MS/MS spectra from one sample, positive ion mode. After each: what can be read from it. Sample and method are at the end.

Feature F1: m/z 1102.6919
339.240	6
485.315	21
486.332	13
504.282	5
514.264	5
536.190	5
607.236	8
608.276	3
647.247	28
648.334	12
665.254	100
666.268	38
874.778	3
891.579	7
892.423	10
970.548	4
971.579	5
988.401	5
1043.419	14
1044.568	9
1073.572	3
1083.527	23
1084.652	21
Tentatively Aureobasidin A, CCC(C)C1NC(=O)C2CCCN2C(=O)C(Cc2ccccc2)N(C)C(=O)C(Cc2ccccc2)NC(=O)C(C(C)C)N(C)C(=O)C(C(C)CC)OC(=O)C(C(C)(C)O)N(C)C(=O)C(CC(C)C)NC(=O)C(C(C)C)N(C)C1=O or a related isomer (C60H92N8O11, [M+H]+). The selected precursor is its M+1 isotope peak. Confidence 0.51. Observed at 31.2 min. CE 35.

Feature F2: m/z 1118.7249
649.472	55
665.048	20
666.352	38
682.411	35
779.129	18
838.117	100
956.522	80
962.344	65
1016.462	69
Tentative composition C60H96N9O11+. This ion alone may not settle the call. Much of the strong signal is not assigned to this ion. Observed at 31.2 min. CE 35.

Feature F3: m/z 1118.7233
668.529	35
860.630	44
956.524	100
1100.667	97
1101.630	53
Tentative composition C60H96N9O11+. This ion alone may not settle the call. Much of the strong signal is not assigned to this ion. Observed at 31.3 min. CE 35.

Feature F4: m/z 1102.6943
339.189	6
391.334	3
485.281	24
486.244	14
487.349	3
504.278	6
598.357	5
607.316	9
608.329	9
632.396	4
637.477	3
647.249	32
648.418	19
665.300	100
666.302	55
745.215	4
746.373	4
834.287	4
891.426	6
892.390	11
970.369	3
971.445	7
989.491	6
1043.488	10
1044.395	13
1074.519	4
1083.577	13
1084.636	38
Tentatively Aureobasidin A, CCC(C)C1NC(=O)C2CCCN2C(=O)C(Cc2ccccc2)N(C)C(=O)C(Cc2ccccc2)NC(=O)C(C(C)C)N(C)C(=O)C(C(C)CC)OC(=O)C(C(C)(C)O)N(C)C(=O)C(CC(C)C)NC(=O)C(C(C)C)N(C)C1=O or a related isomer (C60H92N8O11, [M+H]+). The selected precursor is its M+1 isotope peak. Confidence 0.52. Observed at 31.3 min. CE 35.

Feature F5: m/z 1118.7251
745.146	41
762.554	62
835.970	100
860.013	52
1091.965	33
Tentative composition C60H96N9O11+. This ion alone may not settle the call. Much of the strong signal is not assigned to this ion. Observed at 31.3 min. CE 35.

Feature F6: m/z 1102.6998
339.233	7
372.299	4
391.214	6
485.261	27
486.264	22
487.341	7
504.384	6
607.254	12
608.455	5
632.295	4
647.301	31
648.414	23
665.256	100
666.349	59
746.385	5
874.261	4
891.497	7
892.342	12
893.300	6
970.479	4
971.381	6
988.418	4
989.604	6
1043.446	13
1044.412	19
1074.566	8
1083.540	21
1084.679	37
Tentatively Aureobasidin A, CCC(C)C1NC(=O)C2CCCN2C(=O)C(Cc2ccccc2)N(C)C(=O)C(Cc2ccccc2)NC(=O)C(C(C)C)N(C)C(=O)C(C(C)CC)OC(=O)C(C(C)(C)O)N(C)C(=O)C(CC(C)C)NC(=O)C(C(C)C)N(C)C1=O or a related isomer (C60H92N8O11, [M+H]+). The selected precursor is its M+1 isotope peak. Confidence 0.52. Observed at 31.3 min. CE 35.

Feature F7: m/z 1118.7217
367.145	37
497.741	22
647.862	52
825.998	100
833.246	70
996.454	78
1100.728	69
Tentative composition C60H96N9O11+. This ion alone may not settle the call. Much of the strong signal is not assigned to this ion. Observed at 31.3 min. CE 35.

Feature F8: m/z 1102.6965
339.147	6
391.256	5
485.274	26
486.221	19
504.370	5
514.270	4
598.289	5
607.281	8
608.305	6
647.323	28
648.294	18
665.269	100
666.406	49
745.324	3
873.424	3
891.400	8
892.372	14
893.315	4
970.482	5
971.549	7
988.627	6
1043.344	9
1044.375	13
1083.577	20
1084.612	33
Tentatively Aureobasidin A, CCC(C)C1NC(=O)C2CCCN2C(=O)C(Cc2ccccc2)N(C)C(=O)C(Cc2ccccc2)NC(=O)C(C(C)C)N(C)C(=O)C(C(C)CC)OC(=O)C(C(C)(C)O)N(C)C(=O)C(CC(C)C)NC(=O)C(C(C)C)N(C)C1=O or a related isomer (C60H92N8O11, [M+H]+). The selected precursor is its M+1 isotope peak. Confidence 0.52. Observed at 31.3 min. CE 35.

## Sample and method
Species named by the depositors: Brassica oleracea var. capitata
Acquired on: LTQ-FT (Thermo Fisher Scientific)
Run details: cultivar: Teruyoshi; tissue: leaf; organism: Brassica oleracea var. capitata
Dataset: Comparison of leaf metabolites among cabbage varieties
